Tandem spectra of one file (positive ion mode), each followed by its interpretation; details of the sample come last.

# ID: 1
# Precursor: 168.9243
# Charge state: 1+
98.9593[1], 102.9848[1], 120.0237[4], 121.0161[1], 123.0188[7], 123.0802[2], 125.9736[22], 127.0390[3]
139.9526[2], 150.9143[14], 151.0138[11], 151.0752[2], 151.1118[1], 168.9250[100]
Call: Reads as iron adduct ion (FeCH5O4S+). A better scan would help confirm this. It comes off at 239 s.

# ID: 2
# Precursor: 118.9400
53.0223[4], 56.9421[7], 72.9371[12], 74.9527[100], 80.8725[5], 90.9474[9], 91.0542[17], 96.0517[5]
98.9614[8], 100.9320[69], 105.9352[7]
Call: Reads as inorganic or metal-containing ion. It comes off at 213 s.

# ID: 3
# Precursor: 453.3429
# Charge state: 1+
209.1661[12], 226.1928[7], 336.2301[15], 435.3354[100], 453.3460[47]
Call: [M+H]+ of C24H44N4O4; best candidate, uncertain: O=C1CCCCC(=O)NCCCCCCNC(=O)CCCCC(=O)NCCCCCCN1. Class: Lactams. It comes off at 206 s.
Possible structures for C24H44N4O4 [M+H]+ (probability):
- O=C1CCCCC(=O)NCCCCCCNC(=O)CCCCC(=O)NCCCCCCN1: 0.65
- O=C1CCCCCNC(=O)CCCCCNC(=O)CCCCCNC(=O)CCCCCN1: 0.08
- other: 0.27
Fragment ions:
- 209.1661 C12H21N2O+
- 435.3354 C24H43N4O3+ (loss of H2O)
- 453.3460 precursor

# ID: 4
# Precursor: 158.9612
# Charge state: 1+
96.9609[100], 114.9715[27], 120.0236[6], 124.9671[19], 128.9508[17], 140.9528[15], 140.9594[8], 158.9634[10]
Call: Reads as inorganic or metal-containing ion. It comes off at 512 s.

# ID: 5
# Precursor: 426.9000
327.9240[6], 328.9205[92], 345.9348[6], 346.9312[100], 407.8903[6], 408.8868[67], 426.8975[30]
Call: Reads as inorganic or metal-containing ion. It comes off at 318 s.

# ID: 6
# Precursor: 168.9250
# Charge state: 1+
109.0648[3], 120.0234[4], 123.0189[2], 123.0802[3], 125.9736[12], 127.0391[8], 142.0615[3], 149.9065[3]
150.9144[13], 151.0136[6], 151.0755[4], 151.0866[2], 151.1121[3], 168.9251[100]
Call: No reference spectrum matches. Formula: undetermined. Precursor loses H2O to 150.9144. It comes off at 171 s.

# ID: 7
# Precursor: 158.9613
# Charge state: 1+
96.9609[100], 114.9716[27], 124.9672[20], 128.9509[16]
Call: Reads as inorganic or metal-containing ion. It comes off at 217 s.

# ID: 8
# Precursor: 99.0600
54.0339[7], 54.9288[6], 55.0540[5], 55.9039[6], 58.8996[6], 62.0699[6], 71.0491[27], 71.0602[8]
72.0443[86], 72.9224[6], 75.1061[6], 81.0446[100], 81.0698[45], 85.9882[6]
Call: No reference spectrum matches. Formula: undetermined. It comes off at 192 s.

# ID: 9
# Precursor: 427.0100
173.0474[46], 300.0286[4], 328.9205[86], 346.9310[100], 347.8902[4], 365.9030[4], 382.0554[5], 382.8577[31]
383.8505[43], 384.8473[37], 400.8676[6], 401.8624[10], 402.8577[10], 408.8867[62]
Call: Reads as inorganic or metal-containing ion. It comes off at 364 s.

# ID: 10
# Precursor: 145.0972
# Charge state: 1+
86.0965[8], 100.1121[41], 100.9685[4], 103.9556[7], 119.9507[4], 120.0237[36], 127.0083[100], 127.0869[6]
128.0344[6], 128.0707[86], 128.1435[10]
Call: C6H13N2O2+; most likely C6H12N2O2 as [M+H]+. No structure assigned. Much of the strong signal is not assigned to this ion. It comes off at 488 s.

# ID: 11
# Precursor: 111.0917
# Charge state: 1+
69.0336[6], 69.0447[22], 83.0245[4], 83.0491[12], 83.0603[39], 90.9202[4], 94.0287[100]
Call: The ion is C6H11N2+. Much of the strong signal is not assigned to this ion. It comes off at 522 s.

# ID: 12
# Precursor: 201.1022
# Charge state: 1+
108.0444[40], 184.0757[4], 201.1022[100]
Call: [M+H]+ of C12H12N2O; a weak lead is 4,4`-Oxydianiline, Nc1ccc(Oc2ccc(N)cc2)cc1 or something close to it. It comes off at 457 s.
Possible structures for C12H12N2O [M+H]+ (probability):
- 4,4`-Oxydianiline, Nc1ccc(Oc2ccc(N)cc2)cc1: 0.30
- other: 0.70
Fragment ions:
- 108.0444 C6H6NO+ (loss of C6H7N)
- 184.0757 C12H10NO+ (loss of NH3)
- 201.1022 precursor

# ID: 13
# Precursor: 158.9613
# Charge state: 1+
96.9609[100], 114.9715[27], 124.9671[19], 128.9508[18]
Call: Reads as inorganic or metal-containing ion. It comes off at 187 s.

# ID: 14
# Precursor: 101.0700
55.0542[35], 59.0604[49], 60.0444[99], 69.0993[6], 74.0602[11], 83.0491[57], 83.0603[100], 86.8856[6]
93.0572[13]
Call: Best ion formula, uncertain: C4H9N2O+. It comes off at 168 s.
Fragment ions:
- 59.0604 C2H7N2+ (loss of C2H2O)
- 60.0444 C2H6NO+ (loss of C2H3N)
- 74.0602 C3H8NO+ (loss of HCN)
- 83.0603 C4H7N2+ (loss of H2O)

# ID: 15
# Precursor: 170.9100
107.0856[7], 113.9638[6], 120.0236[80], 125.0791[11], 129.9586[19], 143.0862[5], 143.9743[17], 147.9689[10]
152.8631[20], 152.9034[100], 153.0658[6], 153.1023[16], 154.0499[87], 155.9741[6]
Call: Reads as inorganic or metal-containing ion. It comes off at 510 s.

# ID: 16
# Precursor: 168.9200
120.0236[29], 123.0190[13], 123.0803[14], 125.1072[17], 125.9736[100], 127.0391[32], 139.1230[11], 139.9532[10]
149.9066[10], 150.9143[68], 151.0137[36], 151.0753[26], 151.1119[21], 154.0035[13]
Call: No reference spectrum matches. Formula: undetermined. It comes off at 208 s.

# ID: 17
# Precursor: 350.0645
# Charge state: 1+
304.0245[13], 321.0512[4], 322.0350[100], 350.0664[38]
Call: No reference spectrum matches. Formula candidates: C11H16N3O8S+ (score 0.15, explains 94%). Precursor loses C2H4 to 322.0350, C2H6O to 304.0245. It comes off at 379 s.

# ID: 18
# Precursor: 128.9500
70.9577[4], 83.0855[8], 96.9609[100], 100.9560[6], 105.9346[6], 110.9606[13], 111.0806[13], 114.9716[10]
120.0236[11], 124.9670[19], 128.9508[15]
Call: Reads as inorganic or metal-containing ion. It comes off at 187 s.

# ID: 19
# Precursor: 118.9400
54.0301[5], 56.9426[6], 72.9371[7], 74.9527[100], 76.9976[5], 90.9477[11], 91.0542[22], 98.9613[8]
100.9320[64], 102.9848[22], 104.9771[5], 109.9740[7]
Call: Reads as inorganic or metal-containing ion. It comes off at 246 s.

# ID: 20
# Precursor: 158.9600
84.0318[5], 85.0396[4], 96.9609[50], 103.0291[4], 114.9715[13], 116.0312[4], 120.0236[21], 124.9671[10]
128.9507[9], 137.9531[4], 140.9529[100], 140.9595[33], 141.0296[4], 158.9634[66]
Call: Reads as inorganic or metal-containing ion. It comes off at 451 s.

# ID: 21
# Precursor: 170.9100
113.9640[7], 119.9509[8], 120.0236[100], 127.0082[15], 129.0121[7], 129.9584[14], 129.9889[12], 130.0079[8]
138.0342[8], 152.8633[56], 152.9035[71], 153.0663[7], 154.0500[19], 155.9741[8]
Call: Reads as inorganic or metal-containing ion. It comes off at 446 s.

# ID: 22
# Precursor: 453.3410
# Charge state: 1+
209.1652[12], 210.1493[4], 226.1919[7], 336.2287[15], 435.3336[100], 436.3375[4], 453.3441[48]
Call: [M+H]+ of C24H44N4O4; best candidate, uncertain: O=C1CCCCC(=O)NCCCCCCNC(=O)CCCCC(=O)NCCCCCCN1. Class: Lactams. It comes off at 237 s.
Possible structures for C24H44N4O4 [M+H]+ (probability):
- O=C1CCCCC(=O)NCCCCCCNC(=O)CCCCC(=O)NCCCCCCN1: 0.65
- O=C1CCCCCNC(=O)CCCCCNC(=O)CCCCCNC(=O)CCCCCN1: 0.08
- other: 0.27
Fragment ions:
- 209.1652 C12H21N2O+
- 210.1493 C12H20NO2+
- 226.1919 C12H24N3O+
- 336.2287 C18H30N3O3+ (loss of C6H15NO)
- 435.3336 C24H43N4O3+ (loss of H2O)
- 453.3441 precursor

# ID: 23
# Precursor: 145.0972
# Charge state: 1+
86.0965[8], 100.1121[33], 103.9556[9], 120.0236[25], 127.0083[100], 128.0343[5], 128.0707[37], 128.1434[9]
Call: C6H13N2O2+; most likely C6H12N2O2 as [M+H]+. No structure assigned. Much of the strong signal is not assigned to this ion. It comes off at 454 s.

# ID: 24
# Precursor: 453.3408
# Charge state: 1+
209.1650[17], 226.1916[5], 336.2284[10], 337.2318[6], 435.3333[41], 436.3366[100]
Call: The ion is C24H45N4O4+. It comes off at 292 s.

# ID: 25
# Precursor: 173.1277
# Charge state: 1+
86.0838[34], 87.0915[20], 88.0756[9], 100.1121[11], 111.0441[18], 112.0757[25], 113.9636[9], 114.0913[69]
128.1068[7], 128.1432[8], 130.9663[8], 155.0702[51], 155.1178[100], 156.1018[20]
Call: C8H17N2O2+; most likely C8H16N2O2 as [M+H]+. No structure assigned. It comes off at 278 s.
Fragment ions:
- 87.0915 C4H11N2+ (loss of C4H6O2)
- 88.0756 C4H10NO+ (loss of C4H7NO)
- 100.1121 C6H14N+ (loss of C2H3NO2)
- 112.0757 C6H10NO+ (loss of C2H7NO)
- 114.0913 C6H12NO+ (loss of C2H5NO)
- 128.1068 C7H14NO+ (loss of CH3NO)
- 155.1178 C8H15N2O+ (loss of H2O)
- 156.1018 C8H14NO2+ (loss of NH3)

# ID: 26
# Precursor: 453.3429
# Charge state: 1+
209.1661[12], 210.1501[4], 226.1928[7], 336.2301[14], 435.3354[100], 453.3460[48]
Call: [M+H]+ of C24H44N4O4; best candidate, uncertain: O=C1CCCCC(=O)NCCCCCCNC(=O)CCCCC(=O)NCCCCCCN1. Class: Lactams. It comes off at 175 s.
Possible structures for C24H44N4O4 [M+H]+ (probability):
- O=C1CCCCC(=O)NCCCCCCNC(=O)CCCCC(=O)NCCCCCCN1: 0.65
- O=C1CCCCCNC(=O)CCCCCNC(=O)CCCCCNC(=O)CCCCCN1: 0.08
- other: 0.27
Fragment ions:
- 209.1661 C12H21N2O+
- 210.1501 C12H20NO2+
- 435.3354 C24H43N4O3+ (loss of H2O)
- 453.3460 precursor

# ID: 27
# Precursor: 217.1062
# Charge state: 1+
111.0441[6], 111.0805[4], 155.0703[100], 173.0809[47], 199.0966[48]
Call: Best ion formula, uncertain: C10H17O5+. This spectrum alone may not be enough to confirm it. It comes off at 235 s.
Possible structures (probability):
- bis(2-hydroxyethyl) hexanedioate, O=C(CCCCC(=O)OCCO)OCCO as [M+H-H2O]+: 0.10
- Lactone G (AA-DEG), O=C1CCCCC(=O)OCCOCCO1 as [M+H]+: 0.10
- 6-[2-(2-hydroxyethoxy)ethoxy]-6-oxohexanoic acid, O=C(O)CCCCC(=O)OCCOCCO as [M+H-H2O]+: 0.07
- other: 0.73
Fragment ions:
- 111.0441 C6H7O2+ (loss of C4H10O3)
- 111.0805 C7H11O+ (loss of C3H6O4)
- 155.0703 C8H11O3+ (loss of C2H6O2)
- 173.0809 C8H13O4+ (loss of C2H4O)
- 199.0966 C10H15O4+ (loss of H2O)

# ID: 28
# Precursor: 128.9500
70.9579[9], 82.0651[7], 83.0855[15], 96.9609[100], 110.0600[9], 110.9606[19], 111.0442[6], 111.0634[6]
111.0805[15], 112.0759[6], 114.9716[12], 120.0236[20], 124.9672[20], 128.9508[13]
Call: Reads as inorganic or metal-containing ion. It comes off at 219 s.

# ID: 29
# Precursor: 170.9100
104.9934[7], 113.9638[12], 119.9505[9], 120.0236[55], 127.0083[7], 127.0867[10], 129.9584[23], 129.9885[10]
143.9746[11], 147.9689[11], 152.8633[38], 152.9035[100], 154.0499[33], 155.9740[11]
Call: Reads as inorganic or metal-containing ion. It comes off at 477 s.

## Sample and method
Source given for the study: environmental samples
Instrument: LTQ Orbitrap Velos Pro
This injection: time: day 7; material: stream water; setting: Laurel stream; treatment: DBNPA biocide; health: hydraulic fracturing impacted; microcosm type: abiotic
Data set: The impacts of the biocide 2-2-dibromo-3-nitrilopropionamide on microbial community structure and degradation potential in streams impacted by hydraulic fracturing activity
Repository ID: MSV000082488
